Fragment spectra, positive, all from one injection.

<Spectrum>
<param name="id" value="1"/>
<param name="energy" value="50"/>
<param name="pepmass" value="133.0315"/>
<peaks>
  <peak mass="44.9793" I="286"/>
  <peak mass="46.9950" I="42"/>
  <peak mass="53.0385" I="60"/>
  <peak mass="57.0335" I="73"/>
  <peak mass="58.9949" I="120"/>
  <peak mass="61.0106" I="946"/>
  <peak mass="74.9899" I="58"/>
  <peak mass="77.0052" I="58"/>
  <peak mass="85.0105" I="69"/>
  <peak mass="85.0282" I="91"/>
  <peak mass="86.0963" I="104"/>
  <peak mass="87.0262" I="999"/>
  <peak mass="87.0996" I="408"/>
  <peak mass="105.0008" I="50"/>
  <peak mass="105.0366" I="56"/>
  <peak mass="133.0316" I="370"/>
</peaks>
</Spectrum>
Mass differences fit CH2O2 to 87.0262. Fragments with one fitting formula: 85.0282 C4H5O2+, 57.0335 C3H5O+, 53.0385 C4H5+. The spectrum may be mixed. Retention 581 s.

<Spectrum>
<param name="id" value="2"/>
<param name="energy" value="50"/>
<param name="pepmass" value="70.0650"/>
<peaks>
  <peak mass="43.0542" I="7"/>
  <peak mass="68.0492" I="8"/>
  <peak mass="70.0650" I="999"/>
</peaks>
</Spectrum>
The ion is C4H8N+. Possibly formed in the source. Retention 574 s.

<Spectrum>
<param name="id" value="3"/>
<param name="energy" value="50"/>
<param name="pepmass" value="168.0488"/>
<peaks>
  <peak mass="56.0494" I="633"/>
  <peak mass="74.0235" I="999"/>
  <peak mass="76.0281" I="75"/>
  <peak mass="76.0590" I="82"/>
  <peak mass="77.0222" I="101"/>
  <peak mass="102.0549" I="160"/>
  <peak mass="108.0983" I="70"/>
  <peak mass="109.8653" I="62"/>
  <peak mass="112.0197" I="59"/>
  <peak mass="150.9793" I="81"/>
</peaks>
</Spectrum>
Fragments with one fitting formula: 102.0549 C4H8NO2+, 74.0235 C2H4NO2+, 56.0494 C3H6N+. Retention 573 s.

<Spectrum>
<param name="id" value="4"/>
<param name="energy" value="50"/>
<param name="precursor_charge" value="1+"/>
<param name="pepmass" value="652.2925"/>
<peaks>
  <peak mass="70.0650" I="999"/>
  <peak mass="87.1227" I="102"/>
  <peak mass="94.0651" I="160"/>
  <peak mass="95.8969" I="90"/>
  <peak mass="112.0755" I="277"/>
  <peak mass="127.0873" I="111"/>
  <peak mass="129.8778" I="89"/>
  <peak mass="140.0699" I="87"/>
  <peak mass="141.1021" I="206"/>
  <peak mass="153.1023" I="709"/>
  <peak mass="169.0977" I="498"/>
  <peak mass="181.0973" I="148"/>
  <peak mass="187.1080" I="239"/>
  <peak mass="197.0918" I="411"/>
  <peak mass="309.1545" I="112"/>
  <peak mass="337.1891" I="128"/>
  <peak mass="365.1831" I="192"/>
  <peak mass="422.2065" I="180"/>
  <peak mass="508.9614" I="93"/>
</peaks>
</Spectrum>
Fragments with one fitting formula: 153.1023 C8H13N2O+, 141.1021 C7H13N2O+, 112.0755 C6H10NO+, 94.0651 C6H8N+, 70.0650 C4H8N+. Possible markers: 70.0650 (proline immonium). Retention 578 s.

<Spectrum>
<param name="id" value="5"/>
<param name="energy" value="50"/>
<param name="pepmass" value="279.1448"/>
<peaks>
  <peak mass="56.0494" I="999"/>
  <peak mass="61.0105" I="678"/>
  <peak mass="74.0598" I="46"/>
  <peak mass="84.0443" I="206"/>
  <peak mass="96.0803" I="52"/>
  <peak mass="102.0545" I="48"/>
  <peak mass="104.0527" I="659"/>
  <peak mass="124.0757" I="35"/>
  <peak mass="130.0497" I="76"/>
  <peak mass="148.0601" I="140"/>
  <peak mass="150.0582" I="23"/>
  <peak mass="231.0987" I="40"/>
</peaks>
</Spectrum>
Fragments with one fitting formula: 130.0497 C5H8NO3+, 96.0803 C6H10N+, 84.0443 C4H6NO+, 56.0494 C3H6N+. Possible markers: 84.0443 (glutamate or glutamine fragment). The spectrum may be mixed. Retention 577 s.

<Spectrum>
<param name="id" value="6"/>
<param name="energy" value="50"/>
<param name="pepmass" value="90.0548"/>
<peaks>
  <peak mass="44.0494" I="999" ion="C2H6N+ (CH2O2 lost)"/>
  <peak mass="90.0549" I="67" ion="precursor"/>
</peaks>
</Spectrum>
Likely formula C3H7NO2 ([M+H]+, ion C3H8NO2+). A better scan would help confirm this. Estimated probability 0.71. Retention 574 s.
Candidates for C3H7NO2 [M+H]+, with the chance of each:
- Alanine, CC(N)C(=O)O: 0.31
- beta-Alanine, NCCC(=O)O: 0.03
- Sarcosine, CNCC(=O)O: 0.03
- none of these: 0.63

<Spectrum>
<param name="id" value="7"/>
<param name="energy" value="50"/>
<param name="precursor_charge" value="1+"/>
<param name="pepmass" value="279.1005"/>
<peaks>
  <peak mass="56.0494" I="999" ion="C3H6N+"/>
  <peak mass="61.0106" I="663" ion="C2H5S+"/>
  <peak mass="74.0601" I="49" ion="C3H8NO+"/>
  <peak mass="84.0443" I="194" ion="C4H6NO+"/>
  <peak mass="102.0547" I="61" ion="C4H8NO2+"/>
  <peak mass="104.0528" I="758" ion="C4H10NS+"/>
  <peak mass="130.0499" I="94" ion="C5H8NO3+"/>
  <peak mass="148.0603" I="157" ion="C5H10NO4+"/>
  <peak mass="231.0979" I="37"/>
</peaks>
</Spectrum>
Tentatively Met-Glu, CSCCC(N)C(=O)NC(CCC(=O)O)C(=O)O or a related isomer (C10H18N2O5S, [M+H]+). Estimated probability 0.61. Retention 580 s.
Candidates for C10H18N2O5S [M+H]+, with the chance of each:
- Met-Glu, CSCCC(N)C(=O)NC(CCC(=O)O)C(=O)O: 0.61
- none of these: 0.39

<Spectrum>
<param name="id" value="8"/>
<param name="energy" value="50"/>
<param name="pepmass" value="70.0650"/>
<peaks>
  <peak mass="41.0385" I="5" ion="C3H5+ (CH3N lost)"/>
  <peak mass="43.0542" I="12" ion="C3H7+ (HCN lost)"/>
  <peak mass="68.0493" I="9"/>
  <peak mass="70.0650" I="999" ion="precursor"/>
</peaks>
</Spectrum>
The ion is C4H8N+. Possibly formed in the source. Estimated probability 0.99. Retention 578 s.

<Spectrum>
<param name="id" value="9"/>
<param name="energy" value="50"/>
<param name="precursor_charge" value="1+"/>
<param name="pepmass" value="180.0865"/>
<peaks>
  <peak mass="42.0337" I="357" ion="C2H4N+"/>
  <peak mass="57.0335" I="607" ion="C3H5O+"/>
  <peak mass="60.0443" I="531" ion="C2H6NO+"/>
  <peak mass="68.0495" I="159" ion="C4H6N+"/>
  <peak mass="76.0392" I="456" ion="C2H6NO2+"/>
  <peak mass="88.0392" I="999" ion="C3H6NO2+ (C3H8O3 lost)"/>
  <peak mass="114.0549" I="185" ion="C5H8NO2+ (CH6O3 lost)"/>
  <peak mass="134.0816" I="112" ion="C5H12NO3+ (CH2O2 lost)"/>
  <peak mass="180.0876" I="95" ion="precursor"/>
</peaks>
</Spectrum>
[M+H]+ of C6H13NO5, probably Tricine, O=C(O)CNC(CO)(CO)CO. Estimated probability 0.75. Retention 575 s.
Candidates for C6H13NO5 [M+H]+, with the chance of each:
- Tricine, O=C(O)CNC(CO)(CO)CO: 0.75
- 2-amino-3-(2,3-dihydroxypropoxy)propanoic acid, NC(COCC(O)CO)C(=O)O: 0.05
- none of these: 0.20

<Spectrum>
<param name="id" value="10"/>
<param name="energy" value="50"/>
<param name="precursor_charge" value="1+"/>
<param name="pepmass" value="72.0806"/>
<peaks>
  <peak mass="56.0494" I="999" ion="C3H6N+ (CH4 lost)"/>
  <peak mass="57.0334" I="493"/>
</peaks>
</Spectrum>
The ion is C4H10N+. Possibly formed in the source. Estimated probability 1.00. Retention 577 s.

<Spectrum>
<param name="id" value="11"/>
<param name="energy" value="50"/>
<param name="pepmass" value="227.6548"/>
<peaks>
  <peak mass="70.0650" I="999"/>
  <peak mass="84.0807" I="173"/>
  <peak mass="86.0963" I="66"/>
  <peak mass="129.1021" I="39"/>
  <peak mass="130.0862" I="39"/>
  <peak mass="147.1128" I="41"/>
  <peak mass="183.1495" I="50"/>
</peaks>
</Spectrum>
Reads as multiply charged ion. This ion alone may not settle the call. Estimated probability 0.90. Retention 575 s.

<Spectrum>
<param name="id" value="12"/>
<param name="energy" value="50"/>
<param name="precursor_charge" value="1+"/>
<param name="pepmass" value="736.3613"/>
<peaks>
  <peak mass="86.0599" I="261" ion="C4H8NO+"/>
  <peak mass="127.0865" I="999" ion="C6H11N2O+"/>
  <peak mass="139.0874" I="118" ion="C7H11N2O+"/>
  <peak mass="141.1029" I="110" ion="C7H13N2O+"/>
  <peak mass="143.0815" I="191" ion="C6H11N2O2+"/>
  <peak mass="155.0815" I="447" ion="C7H11N2O2+"/>
  <peak mass="169.0981" I="109"/>
  <peak mass="171.0767" I="260" ion="C7H11N2O3+"/>
  <peak mass="183.0756" I="85" ion="C8H11N2O3+"/>
  <peak mass="187.1080" I="249" ion="C8H15N2O3+"/>
  <peak mass="244.1297" I="136"/>
  <peak mass="250.1178" I="80" ion="C12H16N3O3+"/>
  <peak mass="268.1299" I="139" ion="C13H14N7+"/>
  <peak mass="311.1725" I="85" ion="C15H19N8+"/>
  <peak mass="325.1523" I="133" ion="C15H17N8O+"/>
  <peak mass="396.1901" I="139" ion="C20H24N6O3+•"/>
  <peak mass="412.2177" I="188"/>
  <peak mass="493.2357" I="208" ion="C17H33N8O9+"/>
  <peak mass="550.2571" I="190" ion="C19H36N9O10+"/>
  <peak mass="582.2883" I="204" ion="C25H40N7O9+"/>
  <peak mass="679.3382" I="191" ion="C30H47N8O10+ (C2H3NO lost)"/>
  <peak mass="736.3591" I="102" ion="precursor"/>
</peaks>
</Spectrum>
Likely formula C32H49N9O11 ([M+H]+, ion C32H50N9O11+). Estimated probability 0.79. Retention 579 s.
Candidates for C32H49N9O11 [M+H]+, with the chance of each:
- CC(NC(=O)C1CCCN1C(=O)CNC(=O)C(C)NC(=O)C1CCCN1C(=O)CNC(=O)C1CC(O)CN1C(=O)C1CCCN1C(=O)CN)C(=O)O (in silico): 0.16
- none of these: 0.84

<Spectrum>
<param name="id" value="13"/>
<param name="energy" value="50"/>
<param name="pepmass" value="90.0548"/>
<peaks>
  <peak mass="44.0494" I="999" ion="C2H6N+ (CH2O2 lost)"/>
  <peak mass="90.0548" I="36" ion="precursor"/>
</peaks>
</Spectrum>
Likely formula C3H7NO2 ([M+H]+, ion C3H8NO2+). A better scan would help confirm this. Estimated probability 0.71. Retention 579 s.
Candidates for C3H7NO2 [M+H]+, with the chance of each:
- Alanine, CC(N)C(=O)O: 0.31
- Sarcosine, CNCC(=O)O: 0.03
- none of these: 0.66

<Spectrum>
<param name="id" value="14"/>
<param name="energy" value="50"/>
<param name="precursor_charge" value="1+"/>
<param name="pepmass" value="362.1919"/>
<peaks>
  <peak mass="56.0496" I="136" ion="C3H6N+"/>
  <peak mass="69.0698" I="86" ion="C5H9+"/>
  <peak mass="74.0599" I="376" ion="C3H8NO+"/>
  <peak mass="80.9714" I="55"/>
  <peak mass="84.0446" I="165" ion="C4H6NO+"/>
  <peak mass="84.0807" I="153" ion="C5H10N+"/>
  <peak mass="86.0963" I="999" ion="C5H12N+"/>
  <peak mass="102.0548" I="61" ion="C4H8NO2+"/>
  <peak mass="129.1028" I="81" ion="C6H13N2O+"/>
  <peak mass="130.0500" I="105" ion="C5H8NO3+"/>
  <peak mass="142.1226" I="93" ion="C8H16NO+"/>
  <peak mass="148.0607" I="190" ion="C5H10NO4+"/>
  <peak mass="187.1439" I="118" ion="C9H19N2O2+"/>
  <peak mass="231.0950" I="57"/>
  <peak mass="249.1085" I="137" ion="C9H17N2O6+"/>
</peaks>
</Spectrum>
Tentatively Ile-Thr-Glu, CCC(C)C(N)C(=O)NC(C(=O)NC(CCC(=O)O)C(=O)O)C(C)O or a related isomer (C15H27N3O7, [M+H]+). Class: Polypeptides. Estimated probability 0.52. Retention 578 s.
Candidates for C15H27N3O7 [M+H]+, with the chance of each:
- Ile-Thr-Glu, CCC(C)C(N)C(=O)NC(C(=O)NC(CCC(=O)O)C(=O)O)C(C)O: 0.36
- Leu-Thr-Glu, CC(C)CC(N)C(=O)NC(C(=O)NC(CCC(=O)O)C(=O)O)C(C)O: 0.04
- none of these: 0.60

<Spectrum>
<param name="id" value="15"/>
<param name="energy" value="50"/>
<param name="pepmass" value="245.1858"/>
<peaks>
  <peak mass="58.0651" I="45" ion="C3H8N+"/>
  <peak mass="69.0698" I="74" ion="C5H9+"/>
  <peak mass="70.0650" I="999" ion="C4H8N+"/>
  <peak mass="71.0683" I="285"/>
  <peak mass="84.0446" I="27"/>
  <peak mass="84.0809" I="85" ion="C5H10N+"/>
  <peak mass="85.0842" I="56"/>
  <peak mass="86.0963" I="973" ion="C5H12N+"/>
  <peak mass="98.0961" I="34"/>
  <peak mass="142.1062" I="27"/>
  <peak mass="181.0984" I="49"/>
  <peak mass="195.0049" I="26"/>
</peaks>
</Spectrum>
Tentatively H-Leu-Ile-OH, CCC(C)C(NC(=O)C(N)CC(C)C)C(=O)O or a related isomer (C12H24N2O3, [M+H]+). Estimated probability 0.55. Retention 577 s.

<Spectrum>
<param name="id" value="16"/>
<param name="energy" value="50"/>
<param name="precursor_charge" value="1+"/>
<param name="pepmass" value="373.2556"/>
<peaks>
  <peak mass="60.0556" I="123"/>
  <peak mass="70.0650" I="999" ion="C4H8N+"/>
  <peak mass="71.0490" I="83" ion="C4H7O+"/>
  <peak mass="72.0807" I="209" ion="C4H10N+"/>
  <peak mass="84.0808" I="33"/>
  <peak mass="88.0756" I="27"/>
  <peak mass="98.0600" I="23"/>
  <peak mass="112.0868" I="211" ion="C5H10N3+"/>
  <peak mass="115.0866" I="29"/>
  <peak mass="140.0815" I="41" ion="C6H10N3O+"/>
  <peak mass="157.1086" I="52" ion="C6H13N4O+"/>
  <peak mass="169.1333" I="95" ion="C9H17N2O+"/>
  <peak mass="175.1190" I="41" ion="C6H15N4O2+"/>
  <peak mass="196.1442" I="26"/>
  <peak mass="197.1290" I="23"/>
  <peak mass="211.1551" I="211" ion="C10H19N4O+"/>
  <peak mass="228.1817" I="27"/>
  <peak mass="239.1518" I="31"/>
  <peak mass="257.1615" I="85"/>
  <peak mass="274.1873" I="133" ion="C11H24N5O3+ (C5H9NO lost)"/>
  <peak mass="356.2297" I="60" ion="C16H30N5O4+ (NH3 lost)"/>
  <peak mass="373.2561" I="207" ion="precursor"/>
</peaks>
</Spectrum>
Tentatively Arg-Val-Val, CC(C)C(NC(=O)C(NC(=O)C(N)CCCN=C(N)N)C(C)C)C(=O)O or a related isomer (C16H32N6O4, [M+H]+). Estimated probability 0.50. Retention 577 s.
Candidates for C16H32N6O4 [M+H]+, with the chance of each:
- Arg-Val-Val, CC(C)C(NC(=O)C(NC(=O)C(N)CCCN=C(N)N)C(C)C)C(=O)O: 0.50
- none of these: 0.50

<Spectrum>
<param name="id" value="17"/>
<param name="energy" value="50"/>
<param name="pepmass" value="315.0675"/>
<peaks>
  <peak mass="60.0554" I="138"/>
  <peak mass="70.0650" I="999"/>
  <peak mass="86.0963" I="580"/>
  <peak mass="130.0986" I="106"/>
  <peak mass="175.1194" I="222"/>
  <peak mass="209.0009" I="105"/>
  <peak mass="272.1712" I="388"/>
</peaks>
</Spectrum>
Fragments with one fitting formula: 86.0963 C5H12N+, 70.0650 C4H8N+. Possible markers: 86.0963 (leucine or isoleucine immonium), 70.0650 (proline immonium). Retention 578 s.

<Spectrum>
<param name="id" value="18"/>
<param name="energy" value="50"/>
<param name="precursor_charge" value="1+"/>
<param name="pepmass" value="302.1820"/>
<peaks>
  <peak mass="56.0493" I="299" ion="C3H6N+"/>
  <peak mass="60.0556" I="115"/>
  <peak mass="70.0650" I="999" ion="C4H8N+"/>
  <peak mass="71.0493" I="81" ion="C4H7O+"/>
  <peak mass="72.0810" I="110" ion="C4H10N+"/>
  <peak mass="82.0652" I="65" ion="C5H8N+"/>
  <peak mass="84.0443" I="115" ion="C4H6NO+"/>
  <peak mass="84.0806" I="83" ion="C5H10N+"/>
  <peak mass="98.0964" I="86" ion="C6H12N+"/>
  <peak mass="101.0711" I="119" ion="C4H9N2O+"/>
  <peak mass="112.0870" I="161" ion="C5H10N3+"/>
  <peak mass="115.0868" I="102" ion="C5H11N2O+"/>
  <peak mass="116.0712" I="110" ion="C5H10NO2+"/>
  <peak mass="130.0975" I="58" ion="C5H12N3O+"/>
  <peak mass="141.1022" I="111" ion="C7H13N2O+"/>
  <peak mass="142.0853" I="70" ion="C7H12NO2+"/>
  <peak mass="158.0919" I="354" ion="C6H12N3O2+"/>
  <peak mass="175.1189" I="311" ion="C6H15N4O2+"/>
  <peak mass="199.1073" I="83" ion="C9H15N2O3+"/>
  <peak mass="241.1291" I="111" ion="C10H17N4O3+ (C2H7NO lost)"/>
  <peak mass="258.1562" I="426" ion="C10H20N5O3+ (C2H4O lost)"/>
  <peak mass="302.1834" I="83" ion="precursor"/>
</peaks>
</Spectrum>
Likely formula C12H23N5O4 ([M+H]+, ion C12H24N5O4+). Estimated probability 0.72. Retention 577 s.

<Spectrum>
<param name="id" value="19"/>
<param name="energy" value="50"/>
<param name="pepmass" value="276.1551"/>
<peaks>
  <peak mass="72.0806" I="321" ion="C4H10N+"/>
  <peak mass="74.0600" I="334" ion="C3H8NO+"/>
  <peak mass="84.0807" I="999" ion="C5H10N+"/>
  <peak mass="85.0843" I="286"/>
  <peak mass="86.0470" I="217"/>
  <peak mass="86.0965" I="626" ion="C5H12N+"/>
  <peak mass="110.0714" I="278" ion="C5H8N3+"/>
  <peak mass="259.1406" I="242"/>
</peaks>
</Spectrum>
Likely formula C11H21N3O5 ([M+H]+, ion C11H22N3O5+). Estimated probability 0.74. Retention 579 s.

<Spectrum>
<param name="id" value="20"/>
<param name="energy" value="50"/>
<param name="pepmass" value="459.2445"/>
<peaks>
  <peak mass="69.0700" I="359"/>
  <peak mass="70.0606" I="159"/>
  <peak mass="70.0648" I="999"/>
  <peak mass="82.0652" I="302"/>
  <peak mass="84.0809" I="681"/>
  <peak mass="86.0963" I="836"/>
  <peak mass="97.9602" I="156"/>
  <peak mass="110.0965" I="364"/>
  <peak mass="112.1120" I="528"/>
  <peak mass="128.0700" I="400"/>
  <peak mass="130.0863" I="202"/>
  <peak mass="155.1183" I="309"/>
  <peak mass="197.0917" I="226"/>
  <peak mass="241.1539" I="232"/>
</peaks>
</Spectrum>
Fragments with one fitting formula: 130.0863 C6H12NO2+, 128.0700 C6H10NO2+, 112.1120 C7H14N+, 110.0965 C7H12N+, 86.0963 C5H12N+, 84.0809 C5H10N+, 82.0652 C5H8N+, 70.0648 C4H8N+, 69.0700 C5H9+. Possible markers: 86.0963 (leucine or isoleucine immonium), 84.0809 (lysine or pipecolate immonium), 70.0648 (proline immonium). Ranked ion formulas (unconfirmed): C20H35N4O8+ (84% of fragment height). Retention 578 s.

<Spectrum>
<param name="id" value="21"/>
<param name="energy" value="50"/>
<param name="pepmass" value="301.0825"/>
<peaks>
  <peak mass="70.0652" I="771" ion="C4H8N+"/>
  <peak mass="84.0810" I="810" ion="C5H10N+"/>
  <peak mass="152.0312" I="467" ion="C5H7NNaO3+"/>
  <peak mass="170.0428" I="999" ion="C5H9NNaO4+"/>
  <peak mass="189.1648" I="341"/>
  <peak mass="301.0816" I="578" ion="precursor"/>
</peaks>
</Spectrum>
Likely formula C10H18N2O5S ([M+Na]+, ion C10H18N2NaO5S+). Class: Carboxylic acids and derivatives. Estimated probability 0.83. Retention 575 s.
Candidates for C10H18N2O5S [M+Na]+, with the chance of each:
- Met-Glu, CSCCC(N)C(=O)NC(CCC(=O)O)C(=O)O: 0.15
- none of these: 0.85

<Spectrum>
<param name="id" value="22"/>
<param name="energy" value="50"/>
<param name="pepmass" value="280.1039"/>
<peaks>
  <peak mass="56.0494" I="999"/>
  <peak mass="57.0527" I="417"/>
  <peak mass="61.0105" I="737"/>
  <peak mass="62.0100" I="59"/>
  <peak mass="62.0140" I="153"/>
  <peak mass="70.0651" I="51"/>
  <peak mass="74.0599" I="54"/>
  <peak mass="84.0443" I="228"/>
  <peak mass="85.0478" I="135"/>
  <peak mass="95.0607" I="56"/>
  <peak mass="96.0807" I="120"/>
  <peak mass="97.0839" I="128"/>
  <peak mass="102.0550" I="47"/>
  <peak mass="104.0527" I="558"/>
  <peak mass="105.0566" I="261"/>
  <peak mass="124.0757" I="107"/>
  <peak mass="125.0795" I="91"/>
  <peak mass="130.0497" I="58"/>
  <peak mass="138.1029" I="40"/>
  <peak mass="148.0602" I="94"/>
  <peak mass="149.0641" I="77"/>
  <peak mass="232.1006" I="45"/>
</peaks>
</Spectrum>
Likely formula C10H18N2O5S ([M+H]+, ion C10H19N2O5S+). The selected precursor is its M+1 isotope peak. Estimated probability 0.92. Retention 573 s.

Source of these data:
Organism: Escherichia coli
Instrument: Thermo Orbitrap Exploris 240
Dose: 4x MIC
Strain: clinical isolate
Material: culture supernatant
Time: 0 h
Dataset: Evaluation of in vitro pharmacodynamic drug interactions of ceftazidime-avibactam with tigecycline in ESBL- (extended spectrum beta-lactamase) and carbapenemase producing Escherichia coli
